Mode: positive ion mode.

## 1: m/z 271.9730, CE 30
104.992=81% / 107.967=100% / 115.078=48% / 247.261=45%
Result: Probably not a sample metabolite as such: salt cluster ion, C4H6NO7Na4+. Observed at 24.5 min.

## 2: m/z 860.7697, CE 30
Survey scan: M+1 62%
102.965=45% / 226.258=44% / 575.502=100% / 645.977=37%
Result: Likely formula C54H98O6 ([M+NH4]+, ion C54H102NO6+). Much of the strong signal is not assigned to this ion. Observed at 24.5 min.

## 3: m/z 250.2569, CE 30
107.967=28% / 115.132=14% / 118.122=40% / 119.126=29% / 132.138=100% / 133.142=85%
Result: No annotation. The spectrum may be mixed. Observed at 24.5 min.

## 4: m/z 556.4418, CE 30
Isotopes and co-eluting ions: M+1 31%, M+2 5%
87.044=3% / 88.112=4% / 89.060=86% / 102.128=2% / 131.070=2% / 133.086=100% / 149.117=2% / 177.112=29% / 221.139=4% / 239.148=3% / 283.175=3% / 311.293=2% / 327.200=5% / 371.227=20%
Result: [M+NH4]+ of C28H58O9; a weak lead is Octaethylene glycol monododecyl ether, CCCCCCCCCCCCOCCOCCOCCOCCOCCOCCOCCOCCO or something close to it. Observed at 24.5 min.
Structure candidates for C28H58O9 [M+NH4]+, most likely first: Octaethylene glycol monododecyl ether, CCCCCCCCCCCCOCCOCCOCCOCCOCCOCCOCCOCCO (0.70); not listed (0.30)
Peak assignments: 89.060 C4H9O2+; 133.086 C6H13O3+; 177.112 C8H17O4+; 327.200 C14H31O8+; 371.227 C16H35O9+

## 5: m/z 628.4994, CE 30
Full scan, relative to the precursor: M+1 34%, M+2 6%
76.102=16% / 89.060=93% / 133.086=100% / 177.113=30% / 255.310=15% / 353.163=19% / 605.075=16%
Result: Ion formula probably C32H70NO10+. A better scan would help confirm this. Observed at 24.5 min.
Structure candidates for C32H66O10 [M+NH4]+, most likely first: CCCCCCCCCCCCCCOCCOCCOCCOCCOCCOCCOCCOCCOCCO (0.17); CCCCCCCCOCCOCCOCCOCCOCCOCCOCCOCCOCCOCCCCCC (0.03); CCCCCCCOCCOCCOCCOCCOCCOCCOCCOCCOCCOCCCCCCC (0.03); not listed (0.77)
Peak assignments: 89.060 C4H9O2+; 133.086 C6H13O3+

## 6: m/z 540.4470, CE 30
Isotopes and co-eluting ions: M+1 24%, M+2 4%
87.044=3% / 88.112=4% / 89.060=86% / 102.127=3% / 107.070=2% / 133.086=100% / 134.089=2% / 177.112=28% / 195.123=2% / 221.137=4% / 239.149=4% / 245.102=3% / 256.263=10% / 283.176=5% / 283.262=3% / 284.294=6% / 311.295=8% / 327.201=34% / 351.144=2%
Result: [M+NH4]+ of C28H58O8; a weak lead is CCCCCCCCCCCCCCOCCOCCOCCOCCOCCOCCOCCO or something close to it. Observed at 24.5 min.
Structure candidates for C28H58O8 [M+NH4]+, most likely first: CCCCCCCCCCCCCCOCCOCCOCCOCCOCCOCCOCCO (0.58); not listed (0.42)
Peak assignments: 239.149 C10H23O6+; 256.263 C16H34NO+; 284.294 C18H38NO+; 327.201 C14H31O8+

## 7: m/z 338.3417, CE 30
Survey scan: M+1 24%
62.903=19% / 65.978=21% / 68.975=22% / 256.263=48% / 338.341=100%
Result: Ion formula probably C22H44NO+. Observed at 24.5 min.

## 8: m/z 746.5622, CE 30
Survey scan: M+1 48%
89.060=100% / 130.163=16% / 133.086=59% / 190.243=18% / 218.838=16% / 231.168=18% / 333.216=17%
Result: Ion formula probably C37H80NO13+. Observed at 24.5 min.
Structure candidates for C37H76O13 [M+NH4]+, most likely first: CCCCCCCCCCCCCOCCOCCOCCOCCOCCOCCOCCOCCOCCOCCOCCOCCO (0.16); not listed (0.84)
Peak assignments: 89.060 C4H9O2+; 133.086 C6H13O3+

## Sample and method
Organism: Caenorhabditis elegans
MS platform: Thermo Orbitrap ID-X Tribrid
Time: day 1 adult
Method: positive mode lipidomics, C18
Medium: NGM plates with OP50, 51 mM NaCl
Material: whole worms (day 1 adults)
Genotype: wild type
This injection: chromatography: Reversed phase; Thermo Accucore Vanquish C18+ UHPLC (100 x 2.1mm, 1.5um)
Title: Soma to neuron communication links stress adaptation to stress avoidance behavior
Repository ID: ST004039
